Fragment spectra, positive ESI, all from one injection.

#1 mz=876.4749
631.362:7 621.379:20[C38H53O7+] 603.368:33[C38H51O6+] 585.357:22 567.349:7 423.327:9[C29H43O2+] 355.102:17[C16H19O9+] 349.179:5[C23H25O3+] 221.154:6[C14H21O2+] 219.174:7[C15H23O+] 205.159:5[C14H21O+] 201.163:9[C15H21+] 163.039:100[C9H7O3+] 147.117:5[C11H15+]
C46H70NO15+; most likely C46H66O15 as [M+NH4]+. No structure assigned. (p = 0.81). tR 5.6 min.

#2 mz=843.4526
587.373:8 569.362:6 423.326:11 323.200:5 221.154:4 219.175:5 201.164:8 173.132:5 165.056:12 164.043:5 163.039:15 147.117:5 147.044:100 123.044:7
Fragments with one fitting formula: 147.117 C11H15+, 123.044 C7H7O2+. No formula scored well. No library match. tR 5.8 min.

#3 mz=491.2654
491.263:100[precursor] 473.253:22[C27H37O7+] 463.270:12[C26H39O7+] 445.258:21[C26H37O6+] 399.217:13[C24H31O5+] 389.234:16[C23H33O5+] 381.206:15[C24H29O4+] 371.222:19[C23H31O4+] 227.128:30[C12H19O4+] 219.138:77[C14H19O2+] 191.143:12[C13H19O+] 189.112:59[C9H17O4+] 125.096:38[C8H13O+] 97.102:19[C7H13+]
Ion formula probably C27H39O8+. (p = 0.77). tR 6.0 min.

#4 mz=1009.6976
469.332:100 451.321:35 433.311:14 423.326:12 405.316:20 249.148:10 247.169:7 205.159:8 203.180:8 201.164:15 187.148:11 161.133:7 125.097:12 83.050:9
Fragments with one fitting formula: 161.133 C12H17+, 125.097 C8H13O+, 83.050 C5H7O+. No formula scored well. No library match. tR 7.2 min.

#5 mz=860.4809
605.386:5[C38H53O6+] 423.326:7[C29H43O2+] 339.107:11[C16H19O8+] 163.039:11[C9H7O3+] 147.044:100[C9H7O2+]
Ion formula probably C46H70NO14+. This ion alone may not settle the call. (p = 0.52). tR 5.9 min.

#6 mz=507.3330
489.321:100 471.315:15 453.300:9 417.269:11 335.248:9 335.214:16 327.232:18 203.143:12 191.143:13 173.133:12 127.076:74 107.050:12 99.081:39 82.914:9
Fragments with one fitting formula: 173.133 C13H17+, 127.076 C7H11O2+, 107.050 C7H7O+, 99.081 C6H11O+. Candidate ion formulas, none certain: C30H43N4O3+ 0.45. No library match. tR 6.2 min.

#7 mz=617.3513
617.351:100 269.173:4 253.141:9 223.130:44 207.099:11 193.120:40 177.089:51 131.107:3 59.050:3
Fragments with one fitting formula: 131.107 C7H15O2+, 59.050 C3H7O+. No formula scored well. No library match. tR 7.5 min.

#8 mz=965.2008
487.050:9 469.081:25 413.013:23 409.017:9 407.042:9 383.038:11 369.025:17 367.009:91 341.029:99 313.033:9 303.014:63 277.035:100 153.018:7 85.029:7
Fragments with one fitting formula: 85.029 C4H5O2+. No formula scored well. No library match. tR 6.8 min.

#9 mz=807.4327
807.430:12[precursor] 423.325:4[C29H43O2+] 323.200:7[C22H27O2+] 321.097:6[C16H17O7+] 217.159:4[C15H21O+] 205.159:6[C14H21O+] 203.143:17[C14H19O+] 201.164:10[C15H21+] 187.149:4[C14H19+] 173.133:5[C13H17+] 165.055:5[C9H9O3+] 147.117:6[C11H15+] 147.044:100[C9H7O2+] 107.049:4[C7H7O+]
Ion formula probably C46H63O12+. (p = 0.79). tR 5.9 min.

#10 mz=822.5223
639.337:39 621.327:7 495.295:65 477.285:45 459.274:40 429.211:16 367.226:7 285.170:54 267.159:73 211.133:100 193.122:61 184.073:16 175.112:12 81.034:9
Fragments with one fitting formula: 81.034 C5H5O+. No formula scored well. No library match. tR 7.9 min.

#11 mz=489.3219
489.322:100[precursor] 459.191:7 417.263:12[C25H37O5+] 335.306:8 335.252:20 335.214:12 327.233:12[C22H31O2+] 217.123:7[C14H17O2+] 203.142:8 191.144:18[C13H19O+] 127.076:41[C7H11O2+] 99.081:28[C6H11O+] 97.065:6[C6H9O+] 82.915:7
C29H45O6+; most likely C29H44O6 as [M+H]+. No structure assigned. This scan alone may not settle the call. (p = 0.70). tR 6.6 min.

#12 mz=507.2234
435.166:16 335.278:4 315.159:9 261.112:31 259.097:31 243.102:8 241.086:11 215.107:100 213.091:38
Candidate ion formulas, none certain: C26H35O10+ 0.77. Top candidate: [M+H]+ of C26H34O10. Assuming C26H35O10+: fragment formulas: 435.166 C22H27O9+, 315.159 C19H23O4+, 261.112 C15H17O4+, 259.097 C15H15O4+, 243.102 C15H15O3+, 241.086 C15H13O3+, 215.107 C14H15O2+, 213.091 C14H13O2+. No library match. tR 7.3 min.

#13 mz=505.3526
469.333:38[C30H45O4+] 451.322:18[C30H43O3+] 423.326:34[C29H43O2+] 405.316:33[C29H41O+] 205.159:100[C14H21O+] 203.143:22[C14H19O+] 201.164:63[C15H21+] 199.148:24[C15H19+] 189.164:24[C14H21+] 187.148:65[C14H19+] 177.165:26[C13H21+] 173.133:28[C13H17+] 147.117:19[C11H15+] 119.086:24[C9H11+]
[M+H]+ of C30H48O6; a weak lead is Arjungenin, CC1(C)CCC2(C(=O)O)CCC3(C)C(=CCC4C5(C)CC(O)C(O)C(C)(CO)C5CCC43C)C2C1O or something close to it. (p = 0.58). tR 6.6 min.
Candidates for C30H48O6 [M+H]+, with the chance of each: Myrianthic acid, CC1CCC2(C(=O)O)CCC3(C)C(=CCC4C5(C)CC(O)C(O)C(C)(CO)C5CCC43C)C2C1(C)O 15%; Arjungenin, CC1(C)CCC2(C(=O)O)CCC3(C)C(=CCC4C5(C)CC(O)C(O)C(C)(CO)C5CCC43C)C2C1O 10%; 1,2,3,19-Tetrahydroxyurs-12-en-28-oic acid, CC1CCC2(C(=O)O)CCC3(C)C(=CCC4C5(C)C(O)C(O)C(O)C(C)(C)C5CCC43C)C2C1(C)O 4%; other 71%

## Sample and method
Organism: Quercus muehlenbergii
Mass spectrometer: Orbitrap Fusion
Study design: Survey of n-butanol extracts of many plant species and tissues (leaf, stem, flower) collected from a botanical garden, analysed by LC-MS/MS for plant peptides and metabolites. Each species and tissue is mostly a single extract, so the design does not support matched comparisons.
Material: leaf
Setting: botanical garden, adult live plants
Data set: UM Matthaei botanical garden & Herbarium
